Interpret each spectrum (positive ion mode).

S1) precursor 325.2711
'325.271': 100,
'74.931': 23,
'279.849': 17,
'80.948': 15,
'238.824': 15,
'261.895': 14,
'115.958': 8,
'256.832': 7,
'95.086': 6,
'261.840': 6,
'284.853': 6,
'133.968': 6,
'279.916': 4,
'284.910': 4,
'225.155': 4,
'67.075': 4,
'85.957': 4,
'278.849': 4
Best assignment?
Ion formula C18H38NaO3+; adduct and structure open. This ion alone may not settle the call. RT 8.0 min.

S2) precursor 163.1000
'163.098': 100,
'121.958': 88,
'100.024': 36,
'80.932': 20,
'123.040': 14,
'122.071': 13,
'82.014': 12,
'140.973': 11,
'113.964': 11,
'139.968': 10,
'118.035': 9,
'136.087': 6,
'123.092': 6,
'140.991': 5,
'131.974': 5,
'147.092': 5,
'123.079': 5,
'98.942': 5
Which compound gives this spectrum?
Not annotated. RT 8.0 min.

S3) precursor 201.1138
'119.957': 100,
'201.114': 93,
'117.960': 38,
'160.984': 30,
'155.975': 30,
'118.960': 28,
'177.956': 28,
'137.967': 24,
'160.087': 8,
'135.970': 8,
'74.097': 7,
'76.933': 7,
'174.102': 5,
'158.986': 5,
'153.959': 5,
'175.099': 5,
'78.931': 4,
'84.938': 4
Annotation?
Likely inorganic or metal-containing ion. (p = 0.80). RT 8.2 min.

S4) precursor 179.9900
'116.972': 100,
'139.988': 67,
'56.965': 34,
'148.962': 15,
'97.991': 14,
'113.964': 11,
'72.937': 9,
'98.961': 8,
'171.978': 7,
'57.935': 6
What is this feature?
Likely inorganic or metal-containing ion. (p = 0.80). RT 8.3 min.

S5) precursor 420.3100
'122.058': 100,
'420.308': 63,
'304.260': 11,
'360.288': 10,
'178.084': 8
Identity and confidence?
Candidate ion formulas, none certain: C25H42NO4+ 0.54. The first would be C25H41NO4 as [M+H]+. RT 8.3 min.

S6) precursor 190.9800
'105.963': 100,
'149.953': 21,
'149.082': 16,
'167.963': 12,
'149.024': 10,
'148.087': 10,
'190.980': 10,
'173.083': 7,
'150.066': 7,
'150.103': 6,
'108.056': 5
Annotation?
Likely inorganic or metal-containing ion. A better scan would help confirm this. (p = 0.74). RT 8.4 min.

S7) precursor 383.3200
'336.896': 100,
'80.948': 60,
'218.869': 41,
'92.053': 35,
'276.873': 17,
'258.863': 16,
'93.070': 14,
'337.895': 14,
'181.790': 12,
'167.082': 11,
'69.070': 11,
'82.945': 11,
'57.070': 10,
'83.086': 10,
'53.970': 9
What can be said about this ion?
Small ions: 167.082 C8H11N2O2+, 93.070 C7H9+, 83.086 C6H11+, 69.070 C5H9+, 57.070 C4H9+. RT 8.4 min.

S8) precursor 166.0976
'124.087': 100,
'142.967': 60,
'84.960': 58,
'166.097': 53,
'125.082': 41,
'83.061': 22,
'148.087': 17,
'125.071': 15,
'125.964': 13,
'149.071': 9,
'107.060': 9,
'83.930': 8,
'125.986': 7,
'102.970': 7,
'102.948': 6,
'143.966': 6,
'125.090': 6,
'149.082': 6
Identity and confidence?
Likely formula C8H11N3O ([M+H]+, ion C8H12N3O+). RT 8.4 min.

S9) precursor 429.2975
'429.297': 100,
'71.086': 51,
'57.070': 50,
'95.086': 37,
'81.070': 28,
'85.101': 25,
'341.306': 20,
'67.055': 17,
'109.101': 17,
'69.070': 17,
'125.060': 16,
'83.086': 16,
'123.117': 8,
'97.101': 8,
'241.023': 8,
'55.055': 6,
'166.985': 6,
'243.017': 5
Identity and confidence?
Small ions: 125.060 C7H9O2+, 123.117 C9H15+, 109.101 C8H13+, 97.101 C7H13+, 95.086 C7H11+, 85.101 C6H13+, 83.086 C6H11+, 81.070 C6H9+, 71.086 C5H11+, 69.070 C5H9+, 67.055 C5H7+, 57.070 C4H9+, 55.055 C4H7+. Candidate ion formulas, none certain: C25H42NaO4+ 0.48. RT 8.5 min.

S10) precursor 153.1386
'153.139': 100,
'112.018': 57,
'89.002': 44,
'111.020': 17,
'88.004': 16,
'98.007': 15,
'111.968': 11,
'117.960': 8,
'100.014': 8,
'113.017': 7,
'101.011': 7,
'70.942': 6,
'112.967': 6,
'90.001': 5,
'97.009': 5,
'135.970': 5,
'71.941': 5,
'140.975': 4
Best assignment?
Ion formula probably C9H17N2+. The call may need more than this one scan. Much of the strong signal is not assigned to this ion. RT 8.7 min.

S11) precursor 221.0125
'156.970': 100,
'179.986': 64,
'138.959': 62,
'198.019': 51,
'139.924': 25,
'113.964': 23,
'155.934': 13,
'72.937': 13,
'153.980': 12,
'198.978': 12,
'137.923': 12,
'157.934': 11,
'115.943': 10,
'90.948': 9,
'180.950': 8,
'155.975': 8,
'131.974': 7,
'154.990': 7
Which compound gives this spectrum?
Likely inorganic or metal-containing ion. (p = 0.80). RT 8.7 min.

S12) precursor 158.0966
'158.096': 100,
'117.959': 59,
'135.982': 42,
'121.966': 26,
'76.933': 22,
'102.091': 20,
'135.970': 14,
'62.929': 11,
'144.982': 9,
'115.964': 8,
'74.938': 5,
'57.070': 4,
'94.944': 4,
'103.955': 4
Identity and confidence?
Likely inorganic or metal-containing ion. A better scan would help confirm this. (p = 0.78). RT 8.7 min.

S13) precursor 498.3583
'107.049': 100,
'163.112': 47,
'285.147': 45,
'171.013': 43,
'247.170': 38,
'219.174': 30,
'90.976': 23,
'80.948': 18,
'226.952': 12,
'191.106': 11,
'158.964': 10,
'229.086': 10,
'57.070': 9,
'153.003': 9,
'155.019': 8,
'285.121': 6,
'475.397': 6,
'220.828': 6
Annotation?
Ion formula probably C31H48NO4+. (p = 0.65). RT 8.9 min.
Peak assignments: m/z 247.170 C16H23O2+; m/z 229.086 C14H13O3+; m/z 219.174 C15H23O+; m/z 191.106 C12H15O2+; m/z 163.112 C11H15O+; m/z 107.049 C7H7O+; m/z 57.070 C4H9+

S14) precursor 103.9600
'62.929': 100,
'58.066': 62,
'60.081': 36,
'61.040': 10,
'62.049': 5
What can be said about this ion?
Not annotated. RT 9.1 min.

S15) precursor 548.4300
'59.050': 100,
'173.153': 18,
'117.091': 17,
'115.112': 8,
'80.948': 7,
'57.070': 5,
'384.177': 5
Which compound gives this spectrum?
Ion formula probably C33H58NO5+. (p = 0.51). RT 9.1 min.
Peak assignments: m/z 173.153 C10H21O2+; m/z 117.091 C6H13O2+; m/z 115.112 C7H15O+; m/z 59.050 C3H7O+; m/z 57.070 C4H9+

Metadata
Instrument: Q Exactive
This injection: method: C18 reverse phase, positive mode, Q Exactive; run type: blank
Title: ONR Primary - plasma
